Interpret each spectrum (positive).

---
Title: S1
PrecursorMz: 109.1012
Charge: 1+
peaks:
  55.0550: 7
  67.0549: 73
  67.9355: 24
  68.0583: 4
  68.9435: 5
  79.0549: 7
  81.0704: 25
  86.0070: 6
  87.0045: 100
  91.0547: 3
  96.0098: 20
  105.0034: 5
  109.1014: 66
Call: The ion is C8H13+. This scan alone may not settle the call. It comes off at 5.0 min.

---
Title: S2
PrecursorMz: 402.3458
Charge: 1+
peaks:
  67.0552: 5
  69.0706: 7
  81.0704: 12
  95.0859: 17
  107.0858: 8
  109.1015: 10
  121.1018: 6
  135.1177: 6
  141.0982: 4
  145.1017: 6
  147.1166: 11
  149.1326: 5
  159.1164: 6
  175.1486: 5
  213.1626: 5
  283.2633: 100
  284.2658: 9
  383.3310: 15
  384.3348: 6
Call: Ranked ion formulas (unconfirmed): C25H44N3O+ 0.68. The first would be C25H43N3O as [M+H]+. If C25H44N3O+: peaks explained: 175.1486 C13H19+, 159.1164 C12H15+, 149.1326 C11H17+, 147.1166 C11H15+, 145.1017 C11H13+, 135.1177 C10H15+, 121.1018 C9H13+, 109.1015 C8H13+, 107.0858 C8H11+, 95.0859 C7H11+, 81.0704 C6H9+, 69.0706 C5H9+, 67.0552 C5H7+. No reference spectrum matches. It comes off at 6.6 min.

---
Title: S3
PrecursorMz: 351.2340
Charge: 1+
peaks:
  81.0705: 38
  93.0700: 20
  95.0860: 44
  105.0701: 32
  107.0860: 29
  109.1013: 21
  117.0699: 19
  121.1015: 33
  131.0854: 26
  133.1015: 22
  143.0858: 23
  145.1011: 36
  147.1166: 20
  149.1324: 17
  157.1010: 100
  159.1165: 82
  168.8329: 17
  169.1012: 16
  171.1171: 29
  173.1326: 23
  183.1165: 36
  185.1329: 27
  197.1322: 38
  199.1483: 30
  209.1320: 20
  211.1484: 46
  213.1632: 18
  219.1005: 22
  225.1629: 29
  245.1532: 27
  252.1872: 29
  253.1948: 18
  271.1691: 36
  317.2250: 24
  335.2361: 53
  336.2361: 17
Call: Small ions: 173.1326 C13H17+, 171.1171 C13H15+, 159.1165 C12H15+, 149.1324 C11H17+, 147.1166 C11H15+, 145.1011 C11H13+, 143.0858 C11H11+, 133.1015 C10H13+, 131.0854 C10H11+, 121.1015 C9H13+, 117.0699 C9H9+, 109.1013 C8H13+, 107.0860 C8H11+, 105.0701 C8H9+, 95.0860 C7H11+, 93.0700 C7H9+, 81.0705 C6H9+. No formula scored well. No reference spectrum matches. It comes off at 4.8 min.

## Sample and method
Species: Rattus norvegicus
Mass spectrometer: Q Exactive
Run details: strain: Sprague Dawley; sleep: ad libitum; method: C18 reverse phase, positive mode, Q Exactive; treatment: prebiotic diet (GOS and polydextrose); time: time point 4; latitude and longitude as deposited: 42.06 N, 87.67 W; extract: methanol-water methanol-water (1:1); material: feces
Study: ONR Primary - Stool and Plasma
Repository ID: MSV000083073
